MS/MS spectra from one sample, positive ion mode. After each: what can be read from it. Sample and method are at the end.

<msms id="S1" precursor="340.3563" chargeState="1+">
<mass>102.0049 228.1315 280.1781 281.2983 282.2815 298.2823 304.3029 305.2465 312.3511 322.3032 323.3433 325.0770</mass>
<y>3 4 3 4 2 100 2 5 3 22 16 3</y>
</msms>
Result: Ion formula probably C22H46NO+. This ion alone may not settle the call. Much of the strong signal is not assigned to this ion. Elutes at 27.6 min.

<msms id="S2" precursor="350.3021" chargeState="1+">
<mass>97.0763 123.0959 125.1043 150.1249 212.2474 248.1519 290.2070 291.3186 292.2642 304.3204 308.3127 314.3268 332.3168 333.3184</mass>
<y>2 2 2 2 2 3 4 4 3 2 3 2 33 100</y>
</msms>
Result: Ion formula probably C20H41NNaO2+. This ion alone may not settle the call. Much of the strong signal is not assigned to this ion. Elutes at 27.7 min.

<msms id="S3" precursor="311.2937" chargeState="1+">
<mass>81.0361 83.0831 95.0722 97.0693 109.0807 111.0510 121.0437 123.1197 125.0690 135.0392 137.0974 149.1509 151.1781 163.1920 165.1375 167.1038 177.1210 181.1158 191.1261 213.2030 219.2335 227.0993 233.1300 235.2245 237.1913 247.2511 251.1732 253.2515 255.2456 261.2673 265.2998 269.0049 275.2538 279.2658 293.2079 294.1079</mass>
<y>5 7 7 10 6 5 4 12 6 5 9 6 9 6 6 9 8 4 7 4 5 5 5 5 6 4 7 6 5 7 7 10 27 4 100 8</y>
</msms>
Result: Ion formula probably C20H39O2+. Much of the strong signal is not assigned to this ion. Elutes at 27.9 min.

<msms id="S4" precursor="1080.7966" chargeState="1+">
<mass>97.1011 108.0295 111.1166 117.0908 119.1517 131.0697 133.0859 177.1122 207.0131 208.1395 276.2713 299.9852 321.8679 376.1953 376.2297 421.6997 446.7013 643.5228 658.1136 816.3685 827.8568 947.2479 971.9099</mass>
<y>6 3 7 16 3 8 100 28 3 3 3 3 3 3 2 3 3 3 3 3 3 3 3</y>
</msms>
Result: Ion C54H114NO19+, likely [M+NH4]+ of C54H110O19; structure open. Likely class: Organooxygen compounds. Estimated probability 0.87. Elutes at 28.4 min.
Candidates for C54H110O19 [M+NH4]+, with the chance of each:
CCCCCCCCCCCCCCCCCCOCCOCCOCCOCCOCCOCCOCCOCCOCCOCCOCCOCCOCCOCCOCCOCCOCCOCCO, p=0.50
other, p=0.50
Peaks:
m/z 97.1011 C7H13+
m/z 111.1166 C8H15+
m/z 117.0908 C6H13O2+
m/z 131.0697 C6H11O3+
m/z 133.0859 C6H13O3+
m/z 177.1122 C8H17O4+

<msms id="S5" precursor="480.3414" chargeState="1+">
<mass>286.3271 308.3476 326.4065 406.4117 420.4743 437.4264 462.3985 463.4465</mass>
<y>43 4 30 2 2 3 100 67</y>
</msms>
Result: The ion is C24H51NO6P+. This scan alone may not settle the call. Much of the strong signal is not assigned to this ion. Elutes at 29.1 min.

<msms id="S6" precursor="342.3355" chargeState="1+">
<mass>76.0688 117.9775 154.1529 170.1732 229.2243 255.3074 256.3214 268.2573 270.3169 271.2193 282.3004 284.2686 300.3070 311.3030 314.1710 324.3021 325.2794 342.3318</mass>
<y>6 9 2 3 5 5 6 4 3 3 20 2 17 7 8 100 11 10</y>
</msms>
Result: Ion formula probably C21H44NO2+. Estimated probability 0.81. Elutes at 29.8 min.

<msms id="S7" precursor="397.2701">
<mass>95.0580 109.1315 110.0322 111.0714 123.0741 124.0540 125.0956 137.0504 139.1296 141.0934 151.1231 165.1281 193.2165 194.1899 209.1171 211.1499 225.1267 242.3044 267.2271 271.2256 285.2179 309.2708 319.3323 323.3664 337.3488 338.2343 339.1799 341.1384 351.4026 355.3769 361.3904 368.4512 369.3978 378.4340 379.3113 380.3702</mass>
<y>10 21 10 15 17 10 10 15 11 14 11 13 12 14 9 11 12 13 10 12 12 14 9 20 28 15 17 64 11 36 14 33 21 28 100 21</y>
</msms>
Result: Fragments with one fitting formula: 165.1281 C11H17O+, 151.1231 C9H15N2+. Elutes at 30.8 min.

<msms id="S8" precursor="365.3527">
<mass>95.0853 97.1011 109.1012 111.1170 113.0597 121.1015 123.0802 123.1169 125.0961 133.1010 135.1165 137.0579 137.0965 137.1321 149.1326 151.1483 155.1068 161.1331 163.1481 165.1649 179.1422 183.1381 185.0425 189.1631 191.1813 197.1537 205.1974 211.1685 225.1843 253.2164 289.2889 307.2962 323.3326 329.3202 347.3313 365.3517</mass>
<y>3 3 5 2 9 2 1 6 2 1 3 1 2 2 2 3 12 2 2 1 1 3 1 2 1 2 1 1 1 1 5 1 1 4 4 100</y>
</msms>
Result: Fragments with one fitting formula: 163.1481 C12H19+, 161.1331 C12H17+, 155.1068 C9H15O2+, 151.1483 C11H19+, 149.1326 C11H17+, 137.1321 C10H17+, 137.0965 C9H13O+, 135.1165 C10H15+, 133.1010 C10H13+, 125.0961 C8H13O+, 123.1169 C9H15+, 121.1015 C9H13+, 113.0597 C6H9O2+, 111.1170 C8H15+, 109.1012 C8H13+, 97.1011 C7H13+, 95.0853 C7H11+. Elutes at 31.4 min.

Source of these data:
Sample origin: Homo sapiens
Mass spectrometer: LTQ Orbitrap Velos
Treatment: MERS-CoV delta16 mutant infection
Method: lipidomics, positive mode
Material: Calu-3 2B4 cells
Time: 0 hours
Dataset: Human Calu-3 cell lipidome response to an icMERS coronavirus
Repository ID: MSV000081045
